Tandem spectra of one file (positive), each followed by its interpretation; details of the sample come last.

{"Spectrum": 1, "Pepmass": 309.1801, "peak_list": [[83.085,0.39,"C6H11+"],[99.121,0.07],[117.090,0.18],[126.090,0.70,"C7H12NO+"],[127.093,0.12],[138.092,0.21,"C8H12NO+"],[166.088,0.20],[184.099,0.12],[229.133,0.08,"C14H17N2O+ (C2H8O3 lost)"],[274.143,0.09,"C16H20NO3+ (H2O + NH3 lost)"],[291.170,1.00,"C16H23N2O3+ (H2O lost)"],[292.172,0.24],[307.161,0.08],[309.182,0.25,"C16H25N2O4+ (precursor)"]]}
Interpretation: C16H25N2O4+; most likely C16H24N2O4 as [M+H]+. No structure assigned. (p = 0.81). RT = 2.6 min

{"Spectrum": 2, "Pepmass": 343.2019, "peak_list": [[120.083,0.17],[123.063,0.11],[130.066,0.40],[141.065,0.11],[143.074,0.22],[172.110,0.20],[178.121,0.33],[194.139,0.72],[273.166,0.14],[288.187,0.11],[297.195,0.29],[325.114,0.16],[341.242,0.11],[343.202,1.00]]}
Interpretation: Losses from the precursor: CH2O2 to 297.195. Small ions: 130.066 C9H8N+. Often a marker: 130.066 (indole methylene); isomers are possible. Formula: undetermined. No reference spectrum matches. RT = 2.7 min

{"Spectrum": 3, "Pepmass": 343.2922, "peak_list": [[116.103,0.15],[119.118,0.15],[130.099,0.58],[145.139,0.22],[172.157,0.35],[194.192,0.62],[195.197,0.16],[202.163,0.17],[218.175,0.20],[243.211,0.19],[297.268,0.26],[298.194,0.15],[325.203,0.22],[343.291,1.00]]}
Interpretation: Small ions: 119.118 C5H15N2O+. Tentative formulas, best first: C19H39N2O3+, score 0.12. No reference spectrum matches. RT = 2.7 min

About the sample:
Organism: Homo sapiens
Instrument: maXis
Material: feces (swab extract)
Extract: 90% ethanol
Method: RP C18 LC-MS/MS positive, maXis qTOF
Data set: AMG 500 antibiotics 09222016
Tags: Fecal, American Gut, antibiotic
Repository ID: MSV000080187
